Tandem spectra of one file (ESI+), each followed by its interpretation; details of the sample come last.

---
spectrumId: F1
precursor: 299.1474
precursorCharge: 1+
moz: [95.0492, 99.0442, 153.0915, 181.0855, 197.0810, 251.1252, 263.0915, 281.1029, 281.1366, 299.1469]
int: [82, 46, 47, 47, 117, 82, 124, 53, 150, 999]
Ion formula probably C13H24NaO6+. A better scan would help confirm this. Confidence 0.69. Retention 1.8 min.
Peak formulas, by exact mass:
95.0492 = C6H7O+
99.0442 = C5H7O2+
153.0915 = C9H13O2+
181.0855 = C10H13O3+
197.0810 = C10H13O4+
251.1252 = C12H20NaO4+ (loss of CH4O2)
281.1366 = C13H22NaO5+ (loss of H2O)
299.1469 = C13H24NaO6+ (precursor)

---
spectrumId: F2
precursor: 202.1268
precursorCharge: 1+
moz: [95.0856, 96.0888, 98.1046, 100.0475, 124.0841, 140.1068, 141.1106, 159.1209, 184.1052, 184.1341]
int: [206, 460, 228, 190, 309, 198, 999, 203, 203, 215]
Ion formula C9H17N2O3+; adduct and structure open. What was isolated is the M+1 isotope of that ion. Retention 1.9 min.

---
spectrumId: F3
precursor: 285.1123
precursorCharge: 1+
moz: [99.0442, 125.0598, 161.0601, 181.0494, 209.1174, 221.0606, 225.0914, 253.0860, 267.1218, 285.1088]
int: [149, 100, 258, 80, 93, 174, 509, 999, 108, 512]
Neutral losses: CH4O to 253.0860, C2H4O2 to 225.0914. Ranked ion formulas (unconfirmed): C17H17O4+ (score 0.88, explains 79%). The first would be C17H16O4 as [M+H]+. Assuming C17H17O4+: main product ions: 253.0860 C16H13O3+, 225.0914 C15H13O2+, 221.0606 C15H9O2+, 181.0494 C9H9O4+, 161.0601 C10H9O2+, 125.0598 C7H9O2+, 99.0442 C5H7O2+. Retention 2.0 min.

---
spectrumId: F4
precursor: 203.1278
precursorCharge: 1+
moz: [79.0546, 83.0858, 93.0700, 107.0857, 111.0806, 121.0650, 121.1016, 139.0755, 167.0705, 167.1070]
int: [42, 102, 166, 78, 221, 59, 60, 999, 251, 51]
[M+H]+ of C10H18O4; a weak lead is Sebacic acid, O=C(O)CCCCCCCCC(=O)O or something close to it. Confidence 0.53. Retention 1.8 min.
Candidates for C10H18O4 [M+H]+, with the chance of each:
Sebacic acid, O=C(O)CCCCCCCCC(=O)O, p=44%
not listed, p=56%
Peak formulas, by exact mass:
79.0546 = C6H7+
83.0858 = C6H11+
93.0700 = C7H9+
107.0857 = C8H11+ (loss of C2H8O4)
111.0806 = C7H11O+ (loss of C3H8O3)
121.0650 = C8H9O+ (loss of C2H10O3)
121.1016 = C9H13+ (loss of CH6O4)
139.0755 = C8H11O2+ (loss of C2H8O2)
167.1070 = C10H15O2+ (loss of 2 H2O)

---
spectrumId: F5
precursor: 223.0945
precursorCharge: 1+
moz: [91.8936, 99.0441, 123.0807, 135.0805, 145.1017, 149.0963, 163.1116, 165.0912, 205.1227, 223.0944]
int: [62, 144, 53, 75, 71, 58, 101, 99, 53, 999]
Likely formula C10H16O4 ([M+Na]+, ion C10H16NaO4+). A better scan would help confirm this. Confidence 0.77. Retention 1.8 min.
Peak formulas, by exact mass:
99.0441 = C5H7O2+
135.0805 = C9H11O+ (loss of CH5NaO3)
149.0963 = C10H13O+ (loss of H3NaO3)
165.0912 = C10H13O2+ (loss of H3NaO2)
223.0944 = C10H16NaO4+ (precursor)

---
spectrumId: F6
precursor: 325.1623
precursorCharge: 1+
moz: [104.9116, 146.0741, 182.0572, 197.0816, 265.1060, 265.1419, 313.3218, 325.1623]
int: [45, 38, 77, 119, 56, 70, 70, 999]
Ion formula probably C15H26NaO6+. Retention 1.9 min.

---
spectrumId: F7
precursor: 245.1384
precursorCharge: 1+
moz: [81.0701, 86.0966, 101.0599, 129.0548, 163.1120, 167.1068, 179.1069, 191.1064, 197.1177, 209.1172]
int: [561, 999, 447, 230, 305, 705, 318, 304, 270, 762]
Neutral losses: 2 H2O to 209.1172, 3 H2O to 191.1064. Fragments with one fitting formula: 167.1068 C10H15O2+, 129.0548 C6H9O3+, 101.0599 C5H9O2+, 86.0966 C5H12N+, 81.0701 C6H9+. Often a marker: 86.0966 (leucine or isoleucine immonium); isomers are possible. Retention 2.0 min.

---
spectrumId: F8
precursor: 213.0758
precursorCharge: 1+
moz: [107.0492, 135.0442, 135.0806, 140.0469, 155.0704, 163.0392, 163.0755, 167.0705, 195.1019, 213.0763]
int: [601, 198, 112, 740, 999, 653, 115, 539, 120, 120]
[M+H]+ of C10H12O5, probably Danielone, COc1cc(C(=O)CO)cc(OC)c1O. Likely class: Organooxygen compounds. Confidence 0.74. Retention 2.0 min.
Candidates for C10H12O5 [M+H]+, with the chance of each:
Danielone, COc1cc(C(=O)CO)cc(OC)c1O, p=74%
not listed, p=26%
Peak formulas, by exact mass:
107.0492 = C7H7O+
135.0442 = C8H7O2+ methylenedioxybenzyl or methoxybenzoyl
135.0806 = C9H11O+ (loss of CH2O4)
140.0469 = C7H8O3+•
155.0704 = C8H11O3+ (*c1cc(OC)c(O)c(OC)c1)
163.0392 = C9H7O3+ (loss of CH6O2)
167.0705 = C9H11O3+ (loss of CH2O2)
213.0763 = C10H13O5+ (precursor)

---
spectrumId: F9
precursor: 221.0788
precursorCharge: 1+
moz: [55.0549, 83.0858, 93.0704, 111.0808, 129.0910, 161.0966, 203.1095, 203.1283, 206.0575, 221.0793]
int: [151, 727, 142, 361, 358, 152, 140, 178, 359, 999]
Likely formula C10H14O4 ([M+Na]+, ion C10H14NaO4+). Another ion of the same compound would help confirm this. Confidence 0.79. Retention 2.0 min.
Peak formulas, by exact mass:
55.0549 = C4H7+
83.0858 = C6H11+
93.0704 = C7H9+
111.0808 = C7H11O+
129.0910 = C7H13O2+ (loss of C3HNaO2)
221.0793 = C10H14NaO4+ (precursor)

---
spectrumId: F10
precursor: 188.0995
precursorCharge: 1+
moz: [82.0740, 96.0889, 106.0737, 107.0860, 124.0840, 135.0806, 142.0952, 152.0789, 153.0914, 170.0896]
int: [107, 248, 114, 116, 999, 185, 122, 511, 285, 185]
Ion formula probably C9H15O4+. What was isolated is the M+1 isotope of that ion. Retention 2.0 min.

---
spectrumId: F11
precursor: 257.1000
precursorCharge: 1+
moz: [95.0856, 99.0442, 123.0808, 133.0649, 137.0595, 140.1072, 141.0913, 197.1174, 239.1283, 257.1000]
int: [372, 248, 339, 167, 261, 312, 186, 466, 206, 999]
Likely formula C10H18O6 ([M+Na]+, ion C10H18NaO6+). Likely class: Hydroxy acids and derivatives. Another ion of the same compound would help confirm this. Confidence 0.93. Retention 2.1 min.
Peak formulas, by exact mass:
95.0856 = C7H11+
99.0442 = C5H7O2+
133.0649 = C9H9O+
137.0595 = C8H9O2+
141.0913 = C8H13O2+
257.1000 = C10H18NaO6+ (precursor)

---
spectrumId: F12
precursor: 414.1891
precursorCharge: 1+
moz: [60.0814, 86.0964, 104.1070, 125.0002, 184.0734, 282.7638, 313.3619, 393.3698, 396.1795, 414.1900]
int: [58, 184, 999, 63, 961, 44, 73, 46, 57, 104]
A weak lead: LPC 8:1;O2, C16H32NO9P, [M+H]+. Confidence 0.68. Retention 2.1 min.
Peak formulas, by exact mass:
60.0814 = C3H10N+
86.0964 = C5H12N+
104.1070 = C5H14NO+
125.0002 = C2H6O4P+
184.0734 = C5H15NO4P+
396.1795 = C16H31NO8P+ (loss of H2O)
414.1900 = C16H33NO9P+ (precursor)

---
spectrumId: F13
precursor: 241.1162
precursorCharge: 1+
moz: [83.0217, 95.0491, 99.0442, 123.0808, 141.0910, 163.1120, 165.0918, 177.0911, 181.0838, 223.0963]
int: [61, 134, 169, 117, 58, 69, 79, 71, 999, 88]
Fragments with one fitting formula: 141.0910 C8H13O2+, 99.0442 C5H7O2+. Retention 1.9 min.

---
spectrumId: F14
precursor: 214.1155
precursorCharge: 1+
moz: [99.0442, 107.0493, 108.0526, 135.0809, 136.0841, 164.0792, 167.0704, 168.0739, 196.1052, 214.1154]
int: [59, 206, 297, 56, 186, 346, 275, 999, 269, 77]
Ion formula C11H17O4+; adduct and structure open. What was isolated is the M+1 isotope of that ion. Retention 2.1 min.

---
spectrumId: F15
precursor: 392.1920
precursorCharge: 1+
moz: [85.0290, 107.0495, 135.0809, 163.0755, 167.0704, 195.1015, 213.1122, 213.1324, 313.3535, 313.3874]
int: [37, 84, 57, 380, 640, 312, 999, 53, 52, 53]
[M+NH4]+ of C17H26O9; a weak lead is Dihydrosyringin, COc1cc(CCCO)cc(OC)c1OC1OC(CO)C(O)C(O)C1O or something close to it. Likely class: Organooxygen compounds. Confidence 0.59. Retention 2.0 min.
Candidates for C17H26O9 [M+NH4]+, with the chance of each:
Dihydrosyringin, COc1cc(CCCO)cc(OC)c1OC1OC(CO)C(O)C(O)C1O, p=59%
not listed, p=41%
Peak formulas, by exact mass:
107.0495 = C7H7O+
135.0809 = C9H11O+
163.0755 = C10H11O2+
167.0704 = C9H11O3+
195.1015 = C11H15O3+
213.1122 = C11H17O4+

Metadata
Organism: Homo sapiens
Instrument: Q Exactive
Run details: material: skin swab
Dataset: Pharm vs Control Skin study
MassIVE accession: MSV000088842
